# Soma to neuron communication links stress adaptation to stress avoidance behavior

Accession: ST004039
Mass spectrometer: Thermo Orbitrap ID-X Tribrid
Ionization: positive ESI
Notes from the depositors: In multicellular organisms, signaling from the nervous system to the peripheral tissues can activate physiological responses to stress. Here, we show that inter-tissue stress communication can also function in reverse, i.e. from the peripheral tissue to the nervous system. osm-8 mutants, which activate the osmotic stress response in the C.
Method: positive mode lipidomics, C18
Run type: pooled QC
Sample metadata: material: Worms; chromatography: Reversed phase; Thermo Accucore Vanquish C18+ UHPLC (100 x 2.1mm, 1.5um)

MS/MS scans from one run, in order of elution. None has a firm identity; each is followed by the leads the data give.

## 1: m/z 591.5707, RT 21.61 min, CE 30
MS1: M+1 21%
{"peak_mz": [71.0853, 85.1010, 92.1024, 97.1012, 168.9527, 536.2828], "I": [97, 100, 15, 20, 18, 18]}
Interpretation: Candidate ion formulas, none certain: C39H75O3+ (score 0.79, explains 66%). Under C39H75O3+: fragments: 97.1012 C7H13+, 85.1010 C6H13+, 71.0853 C5H11+.

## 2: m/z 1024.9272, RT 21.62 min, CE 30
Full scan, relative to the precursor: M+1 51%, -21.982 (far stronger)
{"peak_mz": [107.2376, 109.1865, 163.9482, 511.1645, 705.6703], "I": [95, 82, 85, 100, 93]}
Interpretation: Ion formula C66H122NO6+; adduct and structure open. This scan alone may not settle the call. Some main peaks are unassigned, so the spectrum may be mixed.

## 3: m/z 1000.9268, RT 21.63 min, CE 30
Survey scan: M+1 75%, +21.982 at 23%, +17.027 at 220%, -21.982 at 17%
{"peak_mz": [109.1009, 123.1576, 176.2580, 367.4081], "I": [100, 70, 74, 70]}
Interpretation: Ion formula probably C64H122NO6+.

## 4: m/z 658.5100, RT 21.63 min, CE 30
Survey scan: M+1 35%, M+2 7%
{"peak_mz": [88.1118, 89.0595, 133.0858, 177.1125, 321.7211, 459.2716], "I": [10, 93, 100, 28, 9, 9], "assignment": ["", "C4H9O2+", "C6H13O3+", "C8H17O4+", "", ""]}
Interpretation: Ion C33H72NO11+, likely [M+NH4]+ of C33H68O11; structure open.
Ranked candidates for C33H68O11 [M+NH4]+: C13-Alcohol-10-ethoxylate, CCCCCCCCCCCCCOCCOCCOCCOCCOCCOCCOCCOCCOCCOCCO, p=0.23; CCCCCCCCCCCC(C)OCCOCCOCCOCCOCCOCCOCCOCCOCCOCCO, p=0.20; CC(C)CCCCCCCCCCOCCOCCOCCOCCOCCOCCOCCOCCOCCOCCO, p=0.05; other, p=0.52

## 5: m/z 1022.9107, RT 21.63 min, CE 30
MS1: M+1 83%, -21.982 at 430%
{"peak_mz": [109.1123, 117.0698, 117.8546, 131.0855, 133.1010, 140.1314, 159.1168, 201.1662, 325.2794, 703.6630, 761.0690], "I": [14, 25, 17, 18, 15, 15, 18, 19, 17, 100, 17], "assignment": ["", "C9H9+", "", "C10H11+", "C10H13+", "", "C12H15+", "", "", "C49H85NO+•", ""]}
Interpretation: Ion formula probably C66H120NO6+.

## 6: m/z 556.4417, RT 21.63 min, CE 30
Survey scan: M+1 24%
{"peak_mz": [89.0594, 133.0856, 177.1124, 369.2554, 371.2288, 489.1653], "I": [93, 100, 22, 12, 26, 12], "assignment": ["C4H9O2+", "C6H13O3+", "C8H17O4+", "", "", ""]}
Interpretation: Likely Octaethylene glycol monododecyl ether, CCCCCCCCCCCCOCCOCCOCCOCCOCCOCCOCCOCCO or a close isomer (C28H58O9, [M+NH4]+). Class: Organooxygen compounds.
Ranked candidates for C28H58O9 [M+NH4]+: Octaethylene glycol monododecyl ether, CCCCCCCCCCCCOCCOCCOCCOCCOCCOCCOCCOCCO, p=0.75; other, p=0.25

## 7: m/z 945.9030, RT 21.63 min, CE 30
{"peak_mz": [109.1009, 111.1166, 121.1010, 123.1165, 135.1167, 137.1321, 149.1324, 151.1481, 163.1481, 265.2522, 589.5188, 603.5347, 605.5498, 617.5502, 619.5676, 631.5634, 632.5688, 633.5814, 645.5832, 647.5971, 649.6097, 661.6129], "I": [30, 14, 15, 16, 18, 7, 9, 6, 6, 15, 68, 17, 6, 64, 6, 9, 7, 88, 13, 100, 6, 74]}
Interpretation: Ion formula probably C61H118NO5+. The spectrum may be mixed.

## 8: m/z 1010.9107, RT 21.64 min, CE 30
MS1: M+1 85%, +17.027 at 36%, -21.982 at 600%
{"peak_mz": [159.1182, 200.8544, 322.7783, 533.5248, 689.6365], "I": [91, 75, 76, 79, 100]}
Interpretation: Ion formula probably C65H120NO6+. Some main peaks are unassigned, so the spectrum may be mixed.

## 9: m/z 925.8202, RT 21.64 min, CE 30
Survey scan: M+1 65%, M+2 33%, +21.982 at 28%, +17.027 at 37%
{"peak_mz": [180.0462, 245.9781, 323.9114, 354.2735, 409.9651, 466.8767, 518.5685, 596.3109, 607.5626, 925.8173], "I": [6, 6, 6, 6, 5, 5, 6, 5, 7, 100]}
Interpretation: Ion formula probably C58H110NaO6+. This ion alone may not settle the call.

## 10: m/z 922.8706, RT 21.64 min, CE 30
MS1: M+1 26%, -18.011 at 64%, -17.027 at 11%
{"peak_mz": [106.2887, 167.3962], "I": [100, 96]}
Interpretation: Ion formula probably C58H114NO6+. What was isolated is the M+2 isotope of that ion.

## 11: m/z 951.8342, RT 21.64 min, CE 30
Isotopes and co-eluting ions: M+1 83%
{"peak_mz": [124.1203, 137.1315, 286.8810, 633.5815, 661.6265, 669.5808, 951.8350], "I": [3, 2, 2, 4, 3, 5, 100], "assignment": ["", "C10H17+", "", "C41H77O4+", "C45H82NaO+", "C44H77O4+", "precursor"]}
Interpretation: Ion formula probably C60H112NaO6+.

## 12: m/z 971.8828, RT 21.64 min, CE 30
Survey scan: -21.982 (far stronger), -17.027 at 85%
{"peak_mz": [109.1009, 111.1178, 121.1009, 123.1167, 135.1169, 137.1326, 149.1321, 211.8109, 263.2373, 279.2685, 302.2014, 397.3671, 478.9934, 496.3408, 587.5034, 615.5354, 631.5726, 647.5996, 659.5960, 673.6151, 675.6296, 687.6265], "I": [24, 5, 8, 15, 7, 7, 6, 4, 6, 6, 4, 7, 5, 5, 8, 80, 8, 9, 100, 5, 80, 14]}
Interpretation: Ion formula probably C62H116NO6+.

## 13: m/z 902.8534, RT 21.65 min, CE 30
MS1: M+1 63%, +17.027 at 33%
{"peak_mz": [95.0853, 97.1011, 107.0853, 109.1009, 111.1167, 121.1011, 123.1165, 125.1322, 135.1168, 137.1323, 149.1326, 151.1480, 163.1484, 165.1638, 265.2525, 268.2997, 279.2675, 381.2996, 589.5233, 603.5330, 617.5502, 618.5540], "I": [15, 9, 2, 10, 5, 7, 5, 2, 6, 2, 4, 2, 2, 2, 6, 9, 3, 2, 8, 12, 100, 7], "assignment": ["C7H11+", "C7H13+", "", "C8H13+", "C8H15+", "C9H13+", "C9H15+", "", "C10H15+", "", "C11H17+", "", "", "", "C18H33O+", "C18H38N+", "", "", "", "C39H71O4+", "C40H73O4+", ""]}
Interpretation: Ion formula probably C58H112NO5+.

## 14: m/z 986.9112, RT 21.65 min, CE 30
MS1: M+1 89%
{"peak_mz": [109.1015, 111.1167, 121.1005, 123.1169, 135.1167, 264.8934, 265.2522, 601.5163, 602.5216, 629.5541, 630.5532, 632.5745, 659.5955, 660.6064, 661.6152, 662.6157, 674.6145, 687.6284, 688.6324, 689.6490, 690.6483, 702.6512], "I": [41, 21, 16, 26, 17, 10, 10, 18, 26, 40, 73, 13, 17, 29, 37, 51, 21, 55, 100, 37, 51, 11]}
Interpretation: Ion formula C63H120NO6+; adduct and structure open.

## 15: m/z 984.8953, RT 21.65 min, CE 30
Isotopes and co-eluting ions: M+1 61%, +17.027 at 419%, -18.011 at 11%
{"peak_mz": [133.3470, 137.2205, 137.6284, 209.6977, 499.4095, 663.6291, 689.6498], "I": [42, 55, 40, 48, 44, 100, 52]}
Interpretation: Ion formula probably C63H118NO6+.

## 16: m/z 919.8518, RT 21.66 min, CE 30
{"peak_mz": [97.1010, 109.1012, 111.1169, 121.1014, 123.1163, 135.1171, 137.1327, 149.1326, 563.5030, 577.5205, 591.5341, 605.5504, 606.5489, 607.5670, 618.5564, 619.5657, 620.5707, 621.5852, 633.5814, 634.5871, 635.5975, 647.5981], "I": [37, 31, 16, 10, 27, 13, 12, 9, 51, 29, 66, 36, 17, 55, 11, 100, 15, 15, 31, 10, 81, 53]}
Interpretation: Ion formula probably C58H112NO6+. The spectrum may be mixed.

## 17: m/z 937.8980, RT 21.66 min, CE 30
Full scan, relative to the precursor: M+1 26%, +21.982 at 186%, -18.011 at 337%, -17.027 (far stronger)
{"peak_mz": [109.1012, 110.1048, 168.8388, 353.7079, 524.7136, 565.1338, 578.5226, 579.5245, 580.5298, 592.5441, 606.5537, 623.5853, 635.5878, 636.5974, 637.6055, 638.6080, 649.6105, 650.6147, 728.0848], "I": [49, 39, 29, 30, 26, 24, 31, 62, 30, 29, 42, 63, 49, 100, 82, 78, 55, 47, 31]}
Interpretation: Ion formula C59H118NO6+; adduct and structure open. What was isolated is the M+1 isotope of that ion.

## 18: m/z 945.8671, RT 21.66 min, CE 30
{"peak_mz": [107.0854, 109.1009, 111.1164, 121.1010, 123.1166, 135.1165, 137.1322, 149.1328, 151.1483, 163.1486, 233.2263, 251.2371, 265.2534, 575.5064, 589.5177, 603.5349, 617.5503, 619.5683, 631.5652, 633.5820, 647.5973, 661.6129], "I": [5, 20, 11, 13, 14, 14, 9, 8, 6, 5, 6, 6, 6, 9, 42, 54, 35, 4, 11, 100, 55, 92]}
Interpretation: Ion formula probably C60H114NO6+. The spectrum may be mixed.

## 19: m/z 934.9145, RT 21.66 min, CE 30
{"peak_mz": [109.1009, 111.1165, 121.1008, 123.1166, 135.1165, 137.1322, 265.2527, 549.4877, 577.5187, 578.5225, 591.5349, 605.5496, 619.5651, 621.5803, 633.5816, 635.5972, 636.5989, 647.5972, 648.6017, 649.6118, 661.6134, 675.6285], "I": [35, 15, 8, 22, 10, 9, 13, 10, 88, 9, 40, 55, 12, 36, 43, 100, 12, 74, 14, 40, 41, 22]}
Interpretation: Low-mass fragments fit 137.1322 C10H17+, 135.1165 C10H15+, 123.1166 C9H15+, 121.1008 C9H13+, 111.1165 C8H15+, 109.1009 C8H13+. The spectrum may be mixed.

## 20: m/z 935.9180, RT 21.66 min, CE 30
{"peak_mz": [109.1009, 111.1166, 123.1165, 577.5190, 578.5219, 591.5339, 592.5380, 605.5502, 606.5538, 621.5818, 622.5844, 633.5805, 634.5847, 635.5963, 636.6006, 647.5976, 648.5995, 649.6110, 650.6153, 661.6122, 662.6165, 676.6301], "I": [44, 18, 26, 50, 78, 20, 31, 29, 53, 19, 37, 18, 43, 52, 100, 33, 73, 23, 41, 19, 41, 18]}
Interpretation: Low-mass fragments fit 123.1165 C9H15+, 111.1166 C8H15+, 109.1009 C8H13+. The spectrum may be mixed.

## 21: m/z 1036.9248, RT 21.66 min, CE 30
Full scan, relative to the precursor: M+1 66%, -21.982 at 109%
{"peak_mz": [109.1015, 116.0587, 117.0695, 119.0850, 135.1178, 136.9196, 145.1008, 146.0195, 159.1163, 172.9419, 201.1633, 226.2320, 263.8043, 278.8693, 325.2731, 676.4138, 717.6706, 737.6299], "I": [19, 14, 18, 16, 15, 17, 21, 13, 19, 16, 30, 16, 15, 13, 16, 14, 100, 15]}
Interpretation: Ion formula probably C67H122NO6+. This scan alone may not settle the call.

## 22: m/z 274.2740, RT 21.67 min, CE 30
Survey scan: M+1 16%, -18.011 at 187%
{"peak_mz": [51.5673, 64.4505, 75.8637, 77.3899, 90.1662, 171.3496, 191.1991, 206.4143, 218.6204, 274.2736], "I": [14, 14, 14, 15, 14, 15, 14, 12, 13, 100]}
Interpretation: Ion formula probably C16H36NO2+. This ion alone may not settle the call.
